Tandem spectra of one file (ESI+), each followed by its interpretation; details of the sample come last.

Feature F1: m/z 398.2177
299.1643/39.4 <C19H23O3+ loss of CH9NO4>
317.1376/30.0 <C18H21O5+ loss of C2H11NO2>
317.1751/51.9 <C19H25O4+ loss of CH7NO3>
327.1581/38.3
345.1319/30.8
345.1703/74.3 <C20H25O5+ loss of 2 H2O + NH3>
357.1315/28.7
363.1425/58.2
363.1811/100.0 <C20H27O6+ loss of H2O + NH3>
381.1505/54.4
Result: Ion formula probably C20H32NO7+. A better scan would help confirm this. It comes off at 338 s.
Possible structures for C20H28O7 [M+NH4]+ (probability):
  0.08 Chaparrin, CC1=CC(O)C(O)C2(C)C1CC1OC(=O)CC3C(C)C(O)C4(O)OCC13C42
  0.04 11-dehydroklaineanone, CC1=CC(=O)C(O)C2(C)C1CC1OC(=O)CC3(O)C(C)C(O)C(O)C2C13C
  0.88 not listed

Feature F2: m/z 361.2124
105.0703/4.0 <C8H9+>
133.1014/4.1 <C10H13+>
135.0804/4.8 <C9H11O+>
255.1380/4.4 <C17H19O2+>
269.1529/5.1 <C18H21O2+ loss of C2H8N2O2>
315.1606/4.9
320.1520/4.0
343.1547/9.7
343.2005/18.0
361.2125/100.0 <C20H29N2O4+ (precursor)>
Result: The ion is C20H29N2O4+. A better scan would help confirm this. It comes off at 340 s.

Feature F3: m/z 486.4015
170.1537/23.9 <C10H20NO+>
198.1488/66.3 <C11H20NO2+>
209.1655/13.6 <C12H21N2O+>
210.1491/66.8 <C12H20NO2+>
244.2017/19.2 <C12H26N3O2+>
297.2545/15.4 <C17H33N2O2+>
314.2809/12.9 <C17H36N3O2+>
337.2139/16.4
424.3166/32.1
441.3439/100.0 <C23H45N4O4+ loss of C2H7N>
Result: Ion formula probably C25H52N5O4+. It comes off at 353 s.

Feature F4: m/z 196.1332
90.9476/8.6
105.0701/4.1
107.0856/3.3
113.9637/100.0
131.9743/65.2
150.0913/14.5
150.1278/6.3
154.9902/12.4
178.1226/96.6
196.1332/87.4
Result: The ion is C11H18NO2+. It comes off at 359 s.

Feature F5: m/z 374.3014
85.0649/4.0
88.1122/7.9 <C5H14N+>
114.0914/77.3 <C6H12NO+>
170.1539/35.0 <C10H20NO+>
198.1489/100.0 <C11H20NO2+>
224.1279/3.3
242.1388/12.6
311.2329/4.2 <C17H31N2O3+ loss of C2H9NO>
329.2437/76.0 <C17H33N2O4+ loss of C2H7N>
333.1697/4.5
Result: Ion formula probably C19H40N3O4+. It comes off at 368 s.

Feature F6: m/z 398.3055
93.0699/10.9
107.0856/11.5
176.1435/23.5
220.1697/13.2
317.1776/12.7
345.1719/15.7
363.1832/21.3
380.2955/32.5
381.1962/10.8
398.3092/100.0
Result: Losses from the precursor: H2O to 380.2955. Low-mass fragments fit 107.0856 C8H11+, 93.0699 C7H9+. It comes off at 370 s.

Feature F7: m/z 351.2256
119.0858/8.0 <C9H11+>
157.1013/8.6 <C12H13+>
245.1531/8.2 <C16H21O2+>
269.1539/12.9
287.1648/17.8
305.1748/11.6
315.1592/23.0
333.1700/25.2
334.1696/8.0
351.2255/100.0 <C17H32N2NaO4+ (precursor)>
Result: C17H32N2NaO4+; most likely C17H32N2O4 as [M+Na]+. No structure assigned. Another ion of the same compound would help confirm this. It comes off at 371 s.

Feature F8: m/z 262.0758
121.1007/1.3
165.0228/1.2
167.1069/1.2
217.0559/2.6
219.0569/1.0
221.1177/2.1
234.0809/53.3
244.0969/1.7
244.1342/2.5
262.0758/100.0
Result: Losses from the precursor: CO to 234.0809. It comes off at 373 s.

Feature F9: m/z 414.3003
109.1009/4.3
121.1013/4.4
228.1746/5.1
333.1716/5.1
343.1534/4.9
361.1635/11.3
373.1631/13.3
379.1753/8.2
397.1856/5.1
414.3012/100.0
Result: Ion formula probably C26H40NO3+. It comes off at 379 s.

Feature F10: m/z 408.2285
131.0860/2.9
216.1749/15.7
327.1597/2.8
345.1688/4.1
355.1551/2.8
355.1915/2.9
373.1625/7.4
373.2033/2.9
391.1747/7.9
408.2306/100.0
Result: Low-mass fragments fit 131.0860 C10H11+. It comes off at 381 s.

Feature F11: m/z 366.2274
143.0856/36.8 <C11H11+>
161.0961/75.8 <C11H13O+>
257.1538/29.3 <C17H21O2+>
285.1484/39.2 <C18H21O3+ loss of C2H11NO2>
303.1591/68.0 <C18H23O4+ loss of C2H9NO>
321.1679/30.9
331.1536/81.1
331.1910/39.0 <C20H27O4+ loss of H2O + NH3>
349.1644/100.0
366.2323/36.3
Result: C20H32NO5+; most likely C20H28O5 as [M+NH4]+. No structure assigned. It comes off at 401 s.

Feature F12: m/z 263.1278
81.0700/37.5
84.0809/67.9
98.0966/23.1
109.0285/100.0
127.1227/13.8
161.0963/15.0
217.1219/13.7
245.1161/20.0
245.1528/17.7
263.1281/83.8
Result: Losses from the precursor: CH2O2 to 217.1219. Low-mass fragments fit 127.1227 C7H15N2+, 109.0285 C6H5O2+, 98.0966 C6H12N+, 84.0809 C5H10N+, 81.0700 C6H9+. Commonly read as 84.0809 (lysine or pipecolate immonium), though other structures fit. It comes off at 401 s.

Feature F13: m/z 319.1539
133.1010/22.4 <C10H13+>
145.1015/20.8 <C11H13+>
255.1380/25.4 <C17H19O2+ loss of CH2O2 + H2O>
273.1495/34.7 <C17H21O3+ loss of CH2O2>
273.1854/21.5
283.1332/21.0 <C18H19O3+ loss of 2 H2O>
283.1691/26.7
301.1437/42.9 <C18H21O4+ loss of H2O>
301.1804/60.9
319.1537/100.0 <C18H23O5+ (precursor)>
Result: The ion is C18H23O5+. May be an in-source fragment. It comes off at 402 s.

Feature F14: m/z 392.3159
98.0601/32.3 <C5H8NO+>
116.0706/100.0 <C5H10NO2+>
149.0232/56.1 <C8H5O3+>
150.0268/28.2
184.1333/83.2 <C10H18NO2+>
324.2533/11.5 <C19H34NO3+ loss of C5H8>
329.1738/14.8
357.1672/18.7
375.1814/21.0
392.3170/99.2 <C24H42NO3+ (precursor)>
Result: Ion formula probably C24H42NO3+. It comes off at 404 s.

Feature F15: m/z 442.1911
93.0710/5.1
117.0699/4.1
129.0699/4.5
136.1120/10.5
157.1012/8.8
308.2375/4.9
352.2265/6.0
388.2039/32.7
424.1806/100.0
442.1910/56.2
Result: Losses from the precursor: H2O to 424.1806. Low-mass fragments fit 157.1012 C12H13+, 136.1120 C9H14N+. It comes off at 406 s.

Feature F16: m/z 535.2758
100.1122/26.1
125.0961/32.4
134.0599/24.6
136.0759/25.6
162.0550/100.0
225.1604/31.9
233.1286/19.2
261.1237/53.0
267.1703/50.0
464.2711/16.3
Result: Low-mass fragments fit 136.0759 C8H10NO+, 125.0961 C8H13O+, 100.1122 C6H14N+. Commonly read as 136.0759 (tyrosine immonium), though other structures fit. Formula candidates: C26H39N4O8+, score 0.26. It comes off at 412 s.

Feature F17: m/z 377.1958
171.1166/20.6 <C13H15+>
243.1020/23.1 <C15H15O3+>
257.1179/26.4 <C16H17O3+>
295.1691/20.4 <C20H23O2+ loss of CH6O4>
313.1799/21.9 <C20H25O3+ loss of CH2O2 + H2O>
315.1586/22.5 <C19H23O4+ loss of C2H6O2>
341.1757/25.0 <C21H25O4+ loss of 2 H2O>
359.1487/68.2
359.1866/46.7 <C21H27O5+ loss of H2O>
377.1950/100.0 <C21H29O6+ (precursor)>
Result: C21H29O6+; most likely C21H28O6 as [M+H]+. No structure assigned. It comes off at 414 s.

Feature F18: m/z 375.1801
119.0856/9.1 <C9H11+>
159.1171/8.7 <C12H15+>
311.1646/10.5 <C20H23O3+ loss of CH2O2 + H2O>
311.1996/9.6
329.1747/13.0 <C20H25O4+ loss of CH2O2>
339.1595/10.5 <C21H23O4+ loss of 2 H2O>
339.1954/9.7
357.1693/20.2 <C21H25O5+ loss of H2O>
357.2073/11.0
375.1789/100.0 <C21H27O6+ (precursor)>
Result: C21H27O6+; most likely C21H26O6 as [M+H]+. No structure assigned. It comes off at 417 s.
Possible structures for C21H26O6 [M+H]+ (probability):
  0.05 C=C1C=C(C)C2CC3OC(=O)CC4C(=C)C(O)C5(O)OCC34C5C2(C)C1O
  0.03 CC12OCC3OC(=O)C4CC=C5CC(O)CCC5(C)C4CC=C(C(=O)O1)C32
  0.03 CC(C)C12OC1C1OC13C1(C)CCC4=C(COC4=O)C1CC1OC13C2(C)O
  0.03 2-Desmethylquassin, COC1=C(C)C2CC(=O)OC3CC4C(C)C=C(O)C(=O)C4(C)C(C1=O)C32C
  0.86 not listed

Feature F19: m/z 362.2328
93.0699/32.3 <C7H9+>
107.0857/21.4 <C8H11+>
119.0857/21.1 <C9H11+>
136.1120/30.3 <C9H14N+>
161.0963/20.3 <C11H13O+>
178.1226/34.9 <C11H16NO+>
206.1545/23.5 <C13H20NO+>
344.2236/44.9
345.1703/31.5
362.2342/100.0 <C21H32NO4+ (precursor)>
Result: C21H32NO4+; most likely C21H31NO4 as [M+H]+. No structure assigned. It comes off at 420 s.

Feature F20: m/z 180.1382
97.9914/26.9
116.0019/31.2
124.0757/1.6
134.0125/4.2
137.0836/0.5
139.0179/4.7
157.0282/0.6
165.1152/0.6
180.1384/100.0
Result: The ion is C11H18NO+. Another ion of the same compound would help confirm this. It comes off at 430 s.

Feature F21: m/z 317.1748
107.0856/17.5 <C8H11+>
109.1014/22.5 <C8H13+>
119.0857/17.9 <C9H11+>
243.1512/27.1
253.1589/18.2 <C18H21O+ loss of CH2O2 + H2O>
257.1540/22.5 <C17H21O2+ loss of C2H4O2>
271.1695/31.8 <C18H23O2+ loss of CH2O2>
281.1538/24.0 <C19H21O2+ loss of 2 H2O>
299.1652/49.2 <C19H23O3+ loss of H2O>
317.1762/100.0 <C19H25O4+ (precursor)>
Result: C19H25O4+; most likely C19H24O4 as [M+H]+. No structure assigned. It comes off at 434 s.

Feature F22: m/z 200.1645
88.1122/84.0 <C5H14N+>
98.0602/5.5 <C5H8NO+>
112.0757/9.6 <C6H10NO+ loss of C5H12O>
126.1278/13.3 <C8H16N+ loss of C3H6O2>
128.9508/14.3
135.9455/5.5
146.9614/12.9
158.9614/5.4
168.1384/10.0 <C10H18NO+ loss of CH4O>
200.1646/100.0 <C11H22NO2+ (precursor)>
Result: C11H22NO2+; most likely C11H21NO2 as [M+H]+. No structure assigned. A better scan would help confirm this. It comes off at 440 s.

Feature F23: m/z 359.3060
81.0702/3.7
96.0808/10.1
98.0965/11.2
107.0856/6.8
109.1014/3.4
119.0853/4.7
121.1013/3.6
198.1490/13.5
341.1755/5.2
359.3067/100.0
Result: Low-mass fragments fit 121.1013 C9H13+, 119.0853 C9H11+, 109.1014 C8H13+, 107.0856 C8H11+, 98.0965 C6H12N+, 96.0808 C6H10N+, 81.0702 C6H9+. It comes off at 444 s.

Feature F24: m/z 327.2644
81.0701/4.6 <C6H9+>
88.1122/6.3 <C5H14N+>
98.0965/47.9 <C6H12N+>
110.0599/4.3 <C6H8NO+>
128.0706/4.1 <C6H10NO2+>
170.1540/45.9 <C10H20NO+>
198.1490/100.0 <C11H20NO2+>
208.1331/4.7
212.1644/3.8
240.1594/5.1 <C13H22NO3+ loss of C5H13N>
Result: C18H35N2O3+; most likely C18H34N2O3 as [M+H]+. No structure assigned. It comes off at 445 s.

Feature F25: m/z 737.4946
77.9096/3.5
95.0851/3.5
110.0965/4.3 <C7H12N+>
112.1121/7.1 <C7H14N+>
156.1021/100.0 <C8H14NO2+>
246.8368/4.0
683.4626/17.5 <C40H63N2O7+ loss of 3 H2O>
701.4738/53.1 <C40H65N2O8+ loss of 2 H2O>
719.4842/40.8 <C40H67N2O9+ loss of H2O>
737.4933/10.1 <C40H69N2O10+ (precursor)>
Result: Ion formula probably C40H69N2O10+. It comes off at 451 s.

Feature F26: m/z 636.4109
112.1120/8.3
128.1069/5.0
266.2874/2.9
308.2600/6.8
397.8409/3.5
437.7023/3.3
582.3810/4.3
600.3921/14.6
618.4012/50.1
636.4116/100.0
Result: Losses from the precursor: H2O to 618.4012. Low-mass fragments fit 128.1069 C7H14NO+, 112.1120 C7H14N+. It comes off at 451 s.

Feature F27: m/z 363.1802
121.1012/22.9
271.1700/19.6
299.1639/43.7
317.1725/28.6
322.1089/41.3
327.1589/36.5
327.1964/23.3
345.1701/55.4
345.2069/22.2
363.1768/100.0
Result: Losses from the precursor: H2O to 345.1701, 2 H2O to 327.1589, CH2O2 + H2O to 299.1639. Low-mass fragments fit 121.1012 C9H13+. It comes off at 454 s.

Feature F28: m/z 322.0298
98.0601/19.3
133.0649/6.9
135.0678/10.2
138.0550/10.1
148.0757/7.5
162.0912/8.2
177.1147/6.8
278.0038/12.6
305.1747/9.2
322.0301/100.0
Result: Low-mass fragments fit 98.0601 C5H8NO+. Formula candidates: C15H13ClNO3S+, score 0.15. It comes off at 457 s.

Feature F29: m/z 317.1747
118.0862/17.8
145.1016/18.2 <C11H13+>
157.1014/17.1 <C12H13+>
159.1172/14.8 <C12H15+>
253.1590/21.6 <C18H21O+ loss of CH2O2 + H2O>
271.1701/42.9 <C18H23O2+ loss of CH2O2>
281.1538/27.5 <C19H21O2+ loss of 2 H2O>
299.1647/47.8 <C19H23O3+ loss of H2O>
299.2000/15.6
317.1747/100.0 <C19H25O4+ (precursor)>
Result: C19H25O4+; most likely C19H24O4 as [M+H]+. No structure assigned. It comes off at 458 s.

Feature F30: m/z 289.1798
119.0853/25.9 <C9H11+>
159.1171/26.4 <C12H15+>
213.1277/22.6 <C15H17O+ loss of C3H8O2>
229.1584/29.4 <C16H21O+ loss of C2H4O2>
231.1385/27.3 <C15H19O2+ loss of C3H6O>
243.1131/44.4
261.1236/22.0
271.1078/91.5
271.1695/75.1 <C18H23O2+ loss of H2O>
289.1806/100.0 <C18H25O3+ (precursor)>
Result: The ion is C18H25O3+. It comes off at 459 s.
Possible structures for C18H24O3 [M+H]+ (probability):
  0.10 CC(=O)C=CC=C(C)C=CC1=C(C)C(=O)C(O)CC1(C)C
  0.05 CC12CCC3C(CCC45CC(=O)CCC34O5)C1CCC2=O
  0.85 not listed

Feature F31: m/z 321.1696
109.0650/22.8 <C7H9O+>
119.0858/24.7 <C9H11+>
121.1017/22.9 <C9H13+>
145.1011/22.7 <C11H13+>
257.1537/36.2 <C17H21O2+ loss of CH2O2 + H2O>
275.1647/31.6 <C17H23O3+ loss of CH2O2>
285.1487/26.9 <C18H21O3+ loss of 2 H2O>
303.1591/60.7 <C18H23O4+ loss of H2O>
303.1957/43.5
321.1692/100.0 <C18H25O5+ (precursor)>
Result: C18H25O5+; most likely C18H24O5 as [M+H]+. No structure assigned. It comes off at 461 s.

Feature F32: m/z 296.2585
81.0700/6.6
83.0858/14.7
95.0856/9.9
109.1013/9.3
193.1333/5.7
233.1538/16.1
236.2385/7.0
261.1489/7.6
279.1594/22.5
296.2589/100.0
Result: The ion is C18H34NO2+. A better scan would help confirm this. It comes off at 471 s.

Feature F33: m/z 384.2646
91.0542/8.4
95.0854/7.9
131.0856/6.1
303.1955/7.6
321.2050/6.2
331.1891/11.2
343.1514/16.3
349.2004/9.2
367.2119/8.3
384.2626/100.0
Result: Low-mass fragments fit 131.0856 C10H11+, 95.0854 C7H11+, 91.0542 C7H7+. Commonly read as 91.0542 (benzyl or tropylium), though other structures fit. It comes off at 471 s.

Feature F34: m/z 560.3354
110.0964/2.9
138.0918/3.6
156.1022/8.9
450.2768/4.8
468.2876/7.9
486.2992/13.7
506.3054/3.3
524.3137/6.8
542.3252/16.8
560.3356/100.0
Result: Losses from the precursor: H2O to 542.3252, 2 H2O to 524.3137, 3 H2O to 506.3054. Formula candidates: C28H51NO8P+, score 0.90. Top candidate: [M+H]+ of C28H50NO8P. If C28H51NO8P+: fragment formulas: 542.3252 C28H49NO7P+, 524.3137 C28H47NO6P+, 486.2992 C25H45NO6P+, 468.2876 C25H43NO5P+, 450.2768 C25H41NO4P+, 156.1022 C8H14NO2+, 138.0918 C8H12NO+, 110.0964 C7H12N+. It comes off at 473 s.

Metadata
Source given for the study: environmental samples
Acquired on: Q Exactive
Material: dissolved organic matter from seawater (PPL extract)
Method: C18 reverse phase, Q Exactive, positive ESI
Extract: solid phase extraction (PPL), methanol
Title: Lab ETNP 2017 and 2018
Accession: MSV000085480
